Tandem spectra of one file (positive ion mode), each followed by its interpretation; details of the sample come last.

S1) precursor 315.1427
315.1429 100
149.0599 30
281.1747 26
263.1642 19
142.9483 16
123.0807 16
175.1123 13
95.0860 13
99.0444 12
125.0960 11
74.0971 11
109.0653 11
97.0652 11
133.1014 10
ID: Small ions: 133.1014 C10H13+, 125.0960 C8H13O+, 123.0807 C8H11O+, 109.0653 C7H9O+, 99.0444 C5H7O2+, 97.0652 C6H9O+, 95.0860 C7H11+, 74.0971 C4H12N+. tR 190 s.

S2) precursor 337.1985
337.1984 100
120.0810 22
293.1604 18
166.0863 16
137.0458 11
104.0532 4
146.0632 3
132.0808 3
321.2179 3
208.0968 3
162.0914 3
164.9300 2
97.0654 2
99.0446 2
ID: Small ions: 162.0914 C10H12NO+, 137.0458 C5H5N4O+, 132.0808 C9H10N+, 120.0810 C8H10N+, 99.0446 C5H7O2+, 97.0654 C6H9O+. Possible markers: 120.0810 (phenylalanine immonium). tR 189 s.

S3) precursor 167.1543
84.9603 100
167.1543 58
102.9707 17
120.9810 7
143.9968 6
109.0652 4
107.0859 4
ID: Ion formula probably C10H19N2+. The call may need more than this one scan. Some main peaks are unassigned, so the spectrum may be mixed. tR 188 s.

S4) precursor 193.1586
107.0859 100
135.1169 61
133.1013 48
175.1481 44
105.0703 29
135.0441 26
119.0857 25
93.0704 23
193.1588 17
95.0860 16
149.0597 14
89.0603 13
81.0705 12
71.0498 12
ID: C13H21O+; most likely C13H20O as [M+H]+. No structure assigned. tR 192 s.
Peaks:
  71.0498 C4H7O+ loss of C9H14
  81.0705 C6H9+ loss of C7H12O
  93.0704 C7H9+ loss of C6H12O
  95.0860 C7H11+ loss of C6H10O
  105.0703 C8H9+ loss of C5H12O
  107.0859 C8H11+ loss of C5H10O
  119.0857 C9H11+ loss of C4H10O
  133.1013 C10H13+ loss of C3H8O
  135.1169 C10H15+ loss of C3H6O
  175.1481 C13H19+ loss of H2O
  193.1588 precursor
Chance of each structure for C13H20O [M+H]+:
  Ionone, CC(=O)C=CC1C(C)=CCCC1(C)C (0.09)
  1-(3-methyl-6-prop-1-en-2-ylcyclohex-2-en-1-yl)propan-2-one, C=C(C)C1CCC(C)=CC1CC(C)=O (0.05)
  pseudoionone, CC(=O)C=CC=C(C)CCC=C(C)C (0.04)
  something else (0.82)

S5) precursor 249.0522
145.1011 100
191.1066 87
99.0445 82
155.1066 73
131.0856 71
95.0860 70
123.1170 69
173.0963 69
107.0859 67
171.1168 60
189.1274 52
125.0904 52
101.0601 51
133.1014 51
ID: Ion formula probably C11H14KO4+. tR 193 s.

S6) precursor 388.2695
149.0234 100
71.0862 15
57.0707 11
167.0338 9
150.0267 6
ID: Ion formula probably C20H38NO6+. tR 191 s.
Peaks:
  57.0707 C4H9+
  71.0862 C5H11+
  149.0234 C8H5O3+
  167.0338 C8H7O4+

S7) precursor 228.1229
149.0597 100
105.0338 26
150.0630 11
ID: Likely 2-(2-Hydroxyethoxy)ethyl benzoate, O=C(OCCOCCO)c1ccccc1 (C11H14O4, [M+NH4]+). Likely class: Benzene and substituted derivatives. tR 192 s.
Peaks:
  105.0338 C7H5O+ benzoyl
  149.0597 C9H9O2+ (piece *CCOC(=O)c1ccccc1)
Chance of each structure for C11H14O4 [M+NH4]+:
  2-(2-Hydroxyethoxy)ethyl benzoate, O=C(OCCOCCO)c1ccccc1 (0.82)
  something else (0.18)

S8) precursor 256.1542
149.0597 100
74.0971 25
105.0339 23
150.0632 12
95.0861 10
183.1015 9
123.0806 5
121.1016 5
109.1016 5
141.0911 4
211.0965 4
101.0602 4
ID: Composition C13H22NO4+; not identified further. Some main peaks are unassigned, so the spectrum may be mixed. tR 190 s.

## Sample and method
Sample origin: Homo sapiens
Instrument: Q Exactive
Study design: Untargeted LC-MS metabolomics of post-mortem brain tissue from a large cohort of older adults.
Run details: material: brain tissue
Project: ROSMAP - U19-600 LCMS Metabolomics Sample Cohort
